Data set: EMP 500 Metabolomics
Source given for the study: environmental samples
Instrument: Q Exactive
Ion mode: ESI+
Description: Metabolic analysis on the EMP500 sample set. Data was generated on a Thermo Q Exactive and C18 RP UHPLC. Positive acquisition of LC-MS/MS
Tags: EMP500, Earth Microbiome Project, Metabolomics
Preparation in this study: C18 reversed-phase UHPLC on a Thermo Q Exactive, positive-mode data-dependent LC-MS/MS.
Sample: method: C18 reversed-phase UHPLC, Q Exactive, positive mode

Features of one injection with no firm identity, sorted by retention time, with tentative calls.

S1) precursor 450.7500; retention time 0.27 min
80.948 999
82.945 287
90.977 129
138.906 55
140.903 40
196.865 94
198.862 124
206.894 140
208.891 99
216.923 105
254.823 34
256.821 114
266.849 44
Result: Likely inorganic or metal-containing ion.

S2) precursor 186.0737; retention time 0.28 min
80.948 160
82.945 303
84.960 52
116.071 46 C5H10NO2+ loss of CH3NaO2
126.895 33
144.063 999 C4H11NNaO3+ loss of C2H2O
145.067 115
168.138 31
181.948 36
186.074 445 C6H13NNaO4+ precursor
Result: Ion formula probably C6H13NNaO4+.

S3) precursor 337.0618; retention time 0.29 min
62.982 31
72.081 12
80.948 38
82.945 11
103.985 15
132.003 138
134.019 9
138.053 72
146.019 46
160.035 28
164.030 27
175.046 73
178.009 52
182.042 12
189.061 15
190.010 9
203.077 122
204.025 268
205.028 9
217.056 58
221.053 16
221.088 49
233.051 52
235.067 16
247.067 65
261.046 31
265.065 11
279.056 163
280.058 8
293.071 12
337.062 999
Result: Ranked ion formulas (unconfirmed): C9H13N4O10+ 0.09. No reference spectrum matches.

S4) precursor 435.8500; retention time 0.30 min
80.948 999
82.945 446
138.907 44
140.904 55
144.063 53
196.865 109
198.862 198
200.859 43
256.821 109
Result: Likely inorganic or metal-containing ion.

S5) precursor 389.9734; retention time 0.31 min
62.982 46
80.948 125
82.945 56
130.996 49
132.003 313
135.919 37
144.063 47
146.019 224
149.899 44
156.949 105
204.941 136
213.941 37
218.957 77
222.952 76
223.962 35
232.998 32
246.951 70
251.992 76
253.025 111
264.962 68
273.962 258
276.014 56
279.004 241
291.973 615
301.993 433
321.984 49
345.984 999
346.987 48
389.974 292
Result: Likely inorganic or metal-containing ion. A better scan would help confirm this.

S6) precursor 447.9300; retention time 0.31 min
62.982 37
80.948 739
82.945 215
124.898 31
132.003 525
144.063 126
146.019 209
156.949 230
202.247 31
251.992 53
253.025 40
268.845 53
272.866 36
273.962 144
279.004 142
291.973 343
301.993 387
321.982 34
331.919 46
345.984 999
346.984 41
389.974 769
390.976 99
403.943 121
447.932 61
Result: Likely inorganic or metal-containing ion.

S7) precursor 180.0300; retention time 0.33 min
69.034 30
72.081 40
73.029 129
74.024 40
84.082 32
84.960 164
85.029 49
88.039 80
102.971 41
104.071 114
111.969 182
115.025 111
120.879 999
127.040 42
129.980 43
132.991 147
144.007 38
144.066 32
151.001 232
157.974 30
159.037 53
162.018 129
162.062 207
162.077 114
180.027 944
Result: Losses from the precursor: C5H8 to 111.969. No formula scored well. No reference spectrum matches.

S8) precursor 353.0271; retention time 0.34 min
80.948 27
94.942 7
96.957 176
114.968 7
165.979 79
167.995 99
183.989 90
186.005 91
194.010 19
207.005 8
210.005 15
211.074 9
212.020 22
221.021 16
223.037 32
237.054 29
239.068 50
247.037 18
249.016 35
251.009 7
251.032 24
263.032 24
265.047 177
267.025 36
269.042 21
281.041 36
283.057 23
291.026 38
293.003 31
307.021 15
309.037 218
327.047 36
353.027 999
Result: Likely calcium adduct ion: CaC10H14N2O8Na+.

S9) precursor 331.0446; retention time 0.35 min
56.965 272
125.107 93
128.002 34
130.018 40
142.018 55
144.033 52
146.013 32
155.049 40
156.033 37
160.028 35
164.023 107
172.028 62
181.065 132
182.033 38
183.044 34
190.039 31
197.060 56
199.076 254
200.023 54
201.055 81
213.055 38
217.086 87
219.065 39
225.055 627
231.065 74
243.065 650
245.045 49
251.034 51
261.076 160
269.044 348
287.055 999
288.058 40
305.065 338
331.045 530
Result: Losses from the precursor: CO2 to 287.055. Small ions: 125.107 C7H13N2+. No formula scored well. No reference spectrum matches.

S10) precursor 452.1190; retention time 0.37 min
225.056 175 C14H9O3+
243.064 198 C14H11O4+
269.046 121 C15H9O5+ loss of C5H13NO6
287.055 434 C15H11O6+ loss of C5H11NO5
305.064 192 C15H13O7+ loss of C5H9NO4
331.045 999 C16H11O8+ loss of C4H11NO3
331.082 46 C17H15O7+ loss of C3H7NO4
332.048 53
341.016 33
349.059 31
385.005 114
428.991 187
Result: Ion formula probably C20H22NO11+.

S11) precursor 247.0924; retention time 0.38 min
56.965 42
62.061 161 C2H8NO+ loss of C7H7NO5
72.081 213 C4H10N+ loss of C5H5NO6
73.029 236 C3H5O2+ loss of C6H10N2O4
74.061 33
84.045 115 C4H6NO+ loss of C5H9NO5
84.081 97 C5H10N+ loss of C4H5NO6
84.960 110
86.097 683 C5H12N+ loss of C4H3NO6
88.039 44 C3H6NO2+ loss of C6H9NO4
102.055 127 C4H8NO2+ loss of C5H7NO4
102.091 999 C5H12NO+ loss of C4H3NO5
103.095 95
104.071 43 C4H10NO2+ loss of C5H5NO4
114.055 115 C5H8NO2+ loss of C4H7NO4
116.071 30
118.086 99 C5H12NO2+ loss of C4H3NO4
123.117 85
124.087 87
129.102 103 C6H13N2O+ loss of C3H2O5
132.066 585 C5H10NO3+ loss of C4H5NO3
142.086 46 C7H12NO2+ loss of C2H3NO4
146.118 73
160.061 609 C6H10NO4+ loss of C3H5NO2
178.039 112
183.113 180
203.011 115
206.034 170
211.108 33
212.015 50
224.899 30
229.118 146
242.907 43
247.093 44 C9H15N2O6+ precursor
Result: C9H15N2O6+; most likely C9H14N2O6 as [M+H]+. No structure assigned. Class: Carboxylic acids and derivatives.
Possible structures (probability): NC(CC(=O)O)C(=O)N1CC(O)CC1C(=O)O as [M+H]+ 37% | 2-(3-acetamidopropanoylamino)butanedioic acid, CC(=O)NCCC(=O)NC(CC(=O)O)C(=O)O as [M+H]+ 4% | O=C(O)CN(CO)CCN(CC(=O)O)CC(=O)O as [M+H-H2O]+ 3% | none of these 56%

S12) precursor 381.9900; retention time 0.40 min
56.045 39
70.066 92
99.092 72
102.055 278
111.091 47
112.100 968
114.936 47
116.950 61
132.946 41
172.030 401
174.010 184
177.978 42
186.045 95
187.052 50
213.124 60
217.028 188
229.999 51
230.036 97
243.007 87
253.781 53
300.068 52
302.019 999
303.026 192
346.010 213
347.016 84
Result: Likely iron adduct ion: FeC13H12NO9+.

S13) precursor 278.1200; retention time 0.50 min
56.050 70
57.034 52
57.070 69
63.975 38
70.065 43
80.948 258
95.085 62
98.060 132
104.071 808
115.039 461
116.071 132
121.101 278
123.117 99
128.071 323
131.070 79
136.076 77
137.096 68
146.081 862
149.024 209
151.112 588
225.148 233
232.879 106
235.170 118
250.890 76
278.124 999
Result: Small ions: 137.096 C9H13O+, 128.071 C6H10NO2+, 123.117 C9H15+, 121.101 C9H13+, 116.071 C5H10NO2+, 104.071 C4H10NO2+, 98.060 C5H8NO+, 95.085 C7H11+, 70.065 C4H8N+, 57.070 C4H9+, 57.034 C3H5O+, 56.050 C3H6N+. No formula scored well. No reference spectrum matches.

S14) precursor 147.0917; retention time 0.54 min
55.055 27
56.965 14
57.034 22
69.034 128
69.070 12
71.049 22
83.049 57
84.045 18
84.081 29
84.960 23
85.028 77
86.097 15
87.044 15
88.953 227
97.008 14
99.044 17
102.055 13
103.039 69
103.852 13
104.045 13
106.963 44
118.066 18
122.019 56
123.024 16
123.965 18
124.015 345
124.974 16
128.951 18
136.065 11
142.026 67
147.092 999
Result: Small ions: 118.066 C8H8N+, 55.055 C4H7+. No formula scored well. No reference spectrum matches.

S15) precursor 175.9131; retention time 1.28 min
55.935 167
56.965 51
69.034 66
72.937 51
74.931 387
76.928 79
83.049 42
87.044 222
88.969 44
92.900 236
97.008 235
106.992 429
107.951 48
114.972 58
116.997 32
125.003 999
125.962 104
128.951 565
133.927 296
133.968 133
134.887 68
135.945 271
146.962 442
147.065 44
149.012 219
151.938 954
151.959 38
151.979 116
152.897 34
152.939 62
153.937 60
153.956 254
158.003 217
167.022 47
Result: Likely inorganic or metal-containing ion.

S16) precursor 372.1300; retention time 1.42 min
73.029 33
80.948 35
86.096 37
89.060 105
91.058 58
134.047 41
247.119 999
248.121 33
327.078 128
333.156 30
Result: Small ions: 89.060 C4H9O2+. No formula scored well. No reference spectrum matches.
